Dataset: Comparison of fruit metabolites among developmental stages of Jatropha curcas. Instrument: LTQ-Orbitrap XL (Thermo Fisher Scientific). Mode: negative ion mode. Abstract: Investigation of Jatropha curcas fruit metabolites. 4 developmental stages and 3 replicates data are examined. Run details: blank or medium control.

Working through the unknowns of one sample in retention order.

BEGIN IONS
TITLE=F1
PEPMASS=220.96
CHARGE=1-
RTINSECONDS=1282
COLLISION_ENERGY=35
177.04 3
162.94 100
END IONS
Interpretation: Ion formula probably C8H5Cl2O3-. The selected precursor is its M+2 isotope peak.

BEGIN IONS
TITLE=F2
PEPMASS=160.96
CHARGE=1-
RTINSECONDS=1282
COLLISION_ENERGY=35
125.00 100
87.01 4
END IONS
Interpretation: Ion formula probably C6H3Cl2O-. Possibly formed in the source.

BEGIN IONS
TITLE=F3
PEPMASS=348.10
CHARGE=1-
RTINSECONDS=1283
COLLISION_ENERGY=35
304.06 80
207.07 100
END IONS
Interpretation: [M-H]- of C16H19N3O4S; a weak lead is Ampicillin, CC1(C)SC2C(NC(=O)C(N)c3ccccc3)C(=O)N2C1C(=O)O or something close to it. A better scan would help confirm this.
Ranked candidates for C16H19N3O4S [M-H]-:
  Ampicillin, CC1(C)SC2C(NC(=O)C(N)c3ccccc3)C(=O)N2C1C(=O)O, p=56%
  CC1(C)SC2CN(NC(=O)Cc3ccccc3)C(=O)N2C1C(=O)O, p=6%
  Penicillin T, CC1(C)SC2C(NC(=O)Cc3ccc(N)cc3)C(=O)N2C1C(=O)O, p=6%
  cephradine, CC1=C(C(=O)O)N2C(=O)C(NC(=O)C(N)C3=CCC=CC3)C2SC1, p=4%
  none of these, p=28%

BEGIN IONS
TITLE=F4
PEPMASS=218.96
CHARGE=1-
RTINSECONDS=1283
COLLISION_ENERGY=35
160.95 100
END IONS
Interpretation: Ion formula probably C8H5Cl2O3-. A better scan would help confirm this.

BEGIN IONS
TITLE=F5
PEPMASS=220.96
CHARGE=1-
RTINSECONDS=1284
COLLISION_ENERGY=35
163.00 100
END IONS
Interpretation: Ion formula probably C8H5Cl2O3-. The selected precursor is its M+2 isotope peak.

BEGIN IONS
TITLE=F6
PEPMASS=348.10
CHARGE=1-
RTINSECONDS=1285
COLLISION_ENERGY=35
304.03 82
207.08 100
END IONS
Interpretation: [M-H]- of C16H19N3O4S; a weak lead is Ampicillin, CC1(C)SC2C(NC(=O)C(N)c3ccccc3)C(=O)N2C1C(=O)O or something close to it. A better scan would help confirm this.
Ranked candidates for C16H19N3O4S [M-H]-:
  Ampicillin, CC1(C)SC2C(NC(=O)C(N)c3ccccc3)C(=O)N2C1C(=O)O, p=56%
  CC1(C)SC2CN(NC(=O)Cc3ccccc3)C(=O)N2C1C(=O)O, p=6%
  Penicillin T, CC1(C)SC2C(NC(=O)Cc3ccc(N)cc3)C(=O)N2C1C(=O)O, p=6%
  cephradine, CC1=C(C(=O)O)N2C(=O)C(NC(=O)C(N)C3=CCC=CC3)C2SC1, p=4%
  none of these, p=28%

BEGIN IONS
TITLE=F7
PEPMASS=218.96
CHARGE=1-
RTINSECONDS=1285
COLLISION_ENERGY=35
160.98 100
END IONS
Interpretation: Ion formula probably C8H5Cl2O3-. A better scan would help confirm this.

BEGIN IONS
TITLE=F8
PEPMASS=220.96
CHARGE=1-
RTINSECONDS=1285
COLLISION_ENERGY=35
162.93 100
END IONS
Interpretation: Ion formula probably C8H5Cl2O3-. The selected precursor is its M+2 isotope peak.

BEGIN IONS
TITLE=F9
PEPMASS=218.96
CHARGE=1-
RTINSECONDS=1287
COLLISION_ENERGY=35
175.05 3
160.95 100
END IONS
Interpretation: The ion is C8H5Cl2O3-. A better scan would help confirm this.

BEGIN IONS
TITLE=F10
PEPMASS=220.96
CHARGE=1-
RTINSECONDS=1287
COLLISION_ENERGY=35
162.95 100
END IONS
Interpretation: Ion formula probably C8H5Cl2O3-. The selected precursor is its M+2 isotope peak.

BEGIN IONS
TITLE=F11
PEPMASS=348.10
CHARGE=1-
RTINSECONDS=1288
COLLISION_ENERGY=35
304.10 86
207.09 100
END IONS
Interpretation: Ion formula probably C16H18N3O4S-. A better scan would help confirm this.

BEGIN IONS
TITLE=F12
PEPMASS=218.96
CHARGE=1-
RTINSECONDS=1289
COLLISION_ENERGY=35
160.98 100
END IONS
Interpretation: Ion formula probably C8H5Cl2O3-. A better scan would help confirm this.

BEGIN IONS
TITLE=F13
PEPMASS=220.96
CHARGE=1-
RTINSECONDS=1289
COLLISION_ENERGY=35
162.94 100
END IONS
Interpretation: Ion formula probably C8H5Cl2O3-. The selected precursor is its M+2 isotope peak.

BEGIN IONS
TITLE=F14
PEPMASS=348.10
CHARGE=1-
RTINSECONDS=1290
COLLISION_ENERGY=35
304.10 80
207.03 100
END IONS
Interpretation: [M-H]- of C16H19N3O4S; a weak lead is Ampicillin, CC1(C)SC2C(NC(=O)C(N)c3ccccc3)C(=O)N2C1C(=O)O or something close to it. A better scan would help confirm this.
Ranked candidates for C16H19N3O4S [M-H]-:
  Ampicillin, CC1(C)SC2C(NC(=O)C(N)c3ccccc3)C(=O)N2C1C(=O)O, p=56%
  CC1(C)SC2CN(NC(=O)Cc3ccccc3)C(=O)N2C1C(=O)O, p=6%
  Penicillin T, CC1(C)SC2C(NC(=O)Cc3ccc(N)cc3)C(=O)N2C1C(=O)O, p=6%
  cephradine, CC1=C(C(=O)O)N2C(=O)C(NC(=O)C(N)C3=CCC=CC3)C2SC1, p=4%
  none of these, p=28%

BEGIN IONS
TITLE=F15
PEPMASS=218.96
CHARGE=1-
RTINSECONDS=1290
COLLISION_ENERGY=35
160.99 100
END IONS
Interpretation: Ion formula probably C8H5Cl2O3-. A better scan would help confirm this.
